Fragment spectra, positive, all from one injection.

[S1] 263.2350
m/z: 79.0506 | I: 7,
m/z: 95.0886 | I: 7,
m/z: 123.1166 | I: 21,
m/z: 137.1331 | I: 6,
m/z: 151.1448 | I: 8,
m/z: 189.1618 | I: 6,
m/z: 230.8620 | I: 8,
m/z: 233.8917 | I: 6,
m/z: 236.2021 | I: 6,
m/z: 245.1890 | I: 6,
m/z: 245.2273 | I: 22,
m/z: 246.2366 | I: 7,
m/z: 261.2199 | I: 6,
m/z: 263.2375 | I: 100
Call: Best ion formula, uncertain: C18H31O+. Estimated probability 0.82. Retention 703 s.
Assigned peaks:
- 263.2375 C18H31O+ (precursor)
- 245.2273 C18H29+
- 189.1618 C14H21+
- 137.1331 C10H17+
- 123.1166 C9H15+

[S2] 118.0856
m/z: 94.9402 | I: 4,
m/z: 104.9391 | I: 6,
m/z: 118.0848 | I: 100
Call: Best ion formula, uncertain: C5H12NO2+. Retention 720 s.

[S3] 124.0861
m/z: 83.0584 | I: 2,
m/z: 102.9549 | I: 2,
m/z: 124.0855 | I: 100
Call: Ion formula C6H10N3+; adduct and structure open. A better scan would help confirm this. Retention 706 s.

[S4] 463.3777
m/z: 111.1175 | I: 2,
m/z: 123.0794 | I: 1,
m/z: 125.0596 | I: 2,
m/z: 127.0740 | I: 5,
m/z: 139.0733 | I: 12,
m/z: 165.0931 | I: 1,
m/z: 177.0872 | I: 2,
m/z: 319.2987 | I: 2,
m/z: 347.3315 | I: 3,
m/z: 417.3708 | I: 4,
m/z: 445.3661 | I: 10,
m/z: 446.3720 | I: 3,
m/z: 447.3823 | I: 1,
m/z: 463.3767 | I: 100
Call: Likely formula C29H50O4 ([M+H]+, ion C29H51O4+). Estimated probability 0.85. Retention 714 s.
Assigned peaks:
- 463.3767 C29H51O4+ (precursor)
- 445.3661 C29H49O3+
- 417.3708 C28H49O2+
- 347.3315 C24H43O+
- 319.2987 C22H39O+
- 139.0733 C8H11O2+
- 127.0740 C7H11O2+
- 125.0596 C7H9O2+
- 123.0794 C8H11O+
- 111.1175 C8H15+
Candidates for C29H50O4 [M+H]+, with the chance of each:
- Alpha-Tocospiro A, CC(=O)C1(O)C(C)=C(C)C(=O)C12CCC(C)(CCCC(C)CCCC(C)CCCC(C)C)O2, p=0.15
- CC(=O)C12OC(C)(CCCC(C)CCCC(C)CCCC(C)C)CCC1(O)C(=O)C(C)=C2C, p=0.09
- CC1=C(CCC(C)(O)CCCC(C)CCCC(C)CCCC(C)C)C(=O)C2(C)OC2(C)C1=O, p=0.05
- CC1=C(C)C(=O)C2(C)OC(C)(CCCC(C)CCCC(C)CCCC(C)C)CCC2(O)C1=O, p=0.04
- CC1=C(C)C(=O)C2(CCC(C)(O)CCCC(C)CCCC(C)CCCC(C)C)OC2(C)C1=O, p=0.04
- not listed, p=0.63

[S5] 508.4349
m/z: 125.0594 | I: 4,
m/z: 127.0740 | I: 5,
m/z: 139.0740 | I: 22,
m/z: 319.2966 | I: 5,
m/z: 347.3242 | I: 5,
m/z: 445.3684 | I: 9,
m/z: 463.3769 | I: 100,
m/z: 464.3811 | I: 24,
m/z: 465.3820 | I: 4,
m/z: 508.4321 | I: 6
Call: Losses from the precursor: C2H7N to 463.3769. Candidate ion formulas, none certain: C31H58NO4+, score 0.75. Under C31H58NO4+: fragments: 463.3769 C29H51O4+, 445.3684 C29H49O3+, 319.2966 C22H39O+, 139.0740 C8H11O2+, 127.0740 C7H11O2+, 125.0594 C7H9O2+. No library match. Retention 715 s.

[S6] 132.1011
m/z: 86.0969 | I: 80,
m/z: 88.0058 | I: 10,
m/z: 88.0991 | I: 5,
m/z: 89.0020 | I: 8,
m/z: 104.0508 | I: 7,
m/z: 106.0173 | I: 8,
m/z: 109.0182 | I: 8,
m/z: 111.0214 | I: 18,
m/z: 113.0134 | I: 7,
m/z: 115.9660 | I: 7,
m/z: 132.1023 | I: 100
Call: [M+H]+ of C6H13NO2; a weak lead is Leucine, CC(C)CC(N)C(=O)O or something close to it. Likely class: Carboxylic acids and derivatives. A better scan would help confirm this. Estimated probability 0.58. Retention 721 s.
Assigned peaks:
- 132.1023 C6H14NO2+ (precursor)
- 86.0969 C5H12N+
Candidates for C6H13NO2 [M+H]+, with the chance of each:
- Leucine, CC(C)CC(N)C(=O)O, p=0.58
- Isoleucine, CCC(C)C(N)C(=O)O, p=0.08
- not listed, p=0.34

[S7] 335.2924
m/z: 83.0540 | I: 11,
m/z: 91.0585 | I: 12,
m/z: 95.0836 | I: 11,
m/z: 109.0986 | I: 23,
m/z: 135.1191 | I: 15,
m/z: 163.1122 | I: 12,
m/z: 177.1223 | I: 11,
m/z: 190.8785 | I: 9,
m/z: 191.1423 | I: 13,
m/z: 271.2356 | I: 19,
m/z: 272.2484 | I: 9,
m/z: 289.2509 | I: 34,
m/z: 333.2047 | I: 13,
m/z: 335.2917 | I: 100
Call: A weak lead: FA 20:3 ethyl ester, C22H38O2, [M+H]+. Retention 716 s.

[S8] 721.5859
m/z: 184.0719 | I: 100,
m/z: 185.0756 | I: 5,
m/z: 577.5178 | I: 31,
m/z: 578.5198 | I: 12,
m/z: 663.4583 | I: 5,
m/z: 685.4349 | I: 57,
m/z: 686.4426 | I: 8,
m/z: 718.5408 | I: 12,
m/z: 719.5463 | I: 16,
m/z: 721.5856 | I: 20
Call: Likely formula C39H81N2O7P ([M+H]+, ion C39H82N2O7P+). A better scan would help confirm this. Estimated probability 0.79. Retention 712 s.
Assigned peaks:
- 721.5856 C39H82N2O7P+ (precursor)
- 184.0719 C5H15NO4P+

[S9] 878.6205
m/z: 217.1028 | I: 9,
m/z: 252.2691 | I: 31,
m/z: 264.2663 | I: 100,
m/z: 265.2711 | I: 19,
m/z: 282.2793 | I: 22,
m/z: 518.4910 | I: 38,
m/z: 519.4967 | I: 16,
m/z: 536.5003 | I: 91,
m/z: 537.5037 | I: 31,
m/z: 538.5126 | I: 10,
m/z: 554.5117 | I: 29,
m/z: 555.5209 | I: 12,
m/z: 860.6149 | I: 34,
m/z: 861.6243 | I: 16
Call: A weak lead: Hex2Cer 34:1;O3, C46H87NO14, [M+H]+. Estimated probability 0.85. Retention 712 s.
Assigned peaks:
- 554.5117 C34H68NO4+
- 538.5126 C34H68NO3+
- 536.5003 C34H66NO3+
- 518.4910 C34H64NO2+
- 282.2793 C18H36NO+
- 264.2663 C18H34N+
- 252.2691 C17H34N+

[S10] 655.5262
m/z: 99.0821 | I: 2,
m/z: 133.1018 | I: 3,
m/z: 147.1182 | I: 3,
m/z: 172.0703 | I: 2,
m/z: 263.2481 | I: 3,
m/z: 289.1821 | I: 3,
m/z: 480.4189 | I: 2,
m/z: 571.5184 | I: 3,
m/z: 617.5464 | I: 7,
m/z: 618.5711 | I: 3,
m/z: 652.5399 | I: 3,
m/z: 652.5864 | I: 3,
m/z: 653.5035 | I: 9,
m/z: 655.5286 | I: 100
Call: Best ion formula, uncertain: C42H71O5+. This ion alone may not settle the call. Retention 720 s.

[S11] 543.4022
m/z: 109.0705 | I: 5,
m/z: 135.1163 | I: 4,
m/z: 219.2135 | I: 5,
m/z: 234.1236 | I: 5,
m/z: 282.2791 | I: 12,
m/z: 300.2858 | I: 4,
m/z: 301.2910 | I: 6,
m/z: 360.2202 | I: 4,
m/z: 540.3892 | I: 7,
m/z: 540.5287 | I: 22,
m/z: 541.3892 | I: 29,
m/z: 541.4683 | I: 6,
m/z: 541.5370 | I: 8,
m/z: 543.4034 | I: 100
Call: Small ions: 135.1163 C10H15+. No formula scored well. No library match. Retention 700 s.

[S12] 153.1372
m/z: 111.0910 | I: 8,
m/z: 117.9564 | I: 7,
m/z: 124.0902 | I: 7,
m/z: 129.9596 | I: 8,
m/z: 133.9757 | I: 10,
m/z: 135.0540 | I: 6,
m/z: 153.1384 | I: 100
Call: Best ion formula, uncertain: C9H17N2+. A better scan would help confirm this. Retention 700 s.

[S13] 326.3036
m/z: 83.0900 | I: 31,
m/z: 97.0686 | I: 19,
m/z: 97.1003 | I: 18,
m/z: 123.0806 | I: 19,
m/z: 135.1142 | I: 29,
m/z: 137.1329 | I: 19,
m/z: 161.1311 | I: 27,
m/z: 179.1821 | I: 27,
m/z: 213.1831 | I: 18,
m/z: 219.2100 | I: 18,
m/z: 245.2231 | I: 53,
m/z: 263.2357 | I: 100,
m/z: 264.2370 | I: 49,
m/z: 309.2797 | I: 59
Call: Ion formula C20H40NO2+; adduct and structure open. Some main peaks are unassigned, so the spectrum may be mixed. Retention 702 s.

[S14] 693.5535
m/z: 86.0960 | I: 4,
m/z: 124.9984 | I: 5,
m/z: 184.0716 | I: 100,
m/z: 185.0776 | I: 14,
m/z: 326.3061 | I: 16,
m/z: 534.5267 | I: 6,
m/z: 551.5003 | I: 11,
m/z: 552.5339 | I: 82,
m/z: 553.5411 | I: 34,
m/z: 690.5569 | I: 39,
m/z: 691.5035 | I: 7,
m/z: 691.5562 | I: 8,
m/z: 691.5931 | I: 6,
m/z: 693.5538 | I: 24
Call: Best ion formula, uncertain: C37H78N2O7P+. Estimated probability 0.53. Retention 716 s.
Assigned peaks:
- 693.5538 C37H78N2O7P+ (precursor)
- 552.5339 C35H70NO3+
- 326.3061 C20H40NO2+
- 184.0716 C5H15NO4P+
- 86.0960 C5H12N+

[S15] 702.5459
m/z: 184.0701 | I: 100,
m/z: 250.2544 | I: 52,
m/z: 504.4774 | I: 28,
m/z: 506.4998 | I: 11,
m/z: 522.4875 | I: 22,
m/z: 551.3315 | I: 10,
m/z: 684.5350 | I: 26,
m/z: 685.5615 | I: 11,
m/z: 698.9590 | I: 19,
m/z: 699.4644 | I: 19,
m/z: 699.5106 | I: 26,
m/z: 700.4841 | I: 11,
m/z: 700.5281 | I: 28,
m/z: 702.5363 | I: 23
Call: Losses from the precursor: H2O to 684.5350, C6H12O6 to 522.4875. No formula scored well. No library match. Retention 717 s.

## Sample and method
Sample origin: Mus musculus
MS platform: maXis
Preparation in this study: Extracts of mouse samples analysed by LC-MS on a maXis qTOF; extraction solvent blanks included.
Run details: model: MUP-uPA; genotype: wild type
Dataset: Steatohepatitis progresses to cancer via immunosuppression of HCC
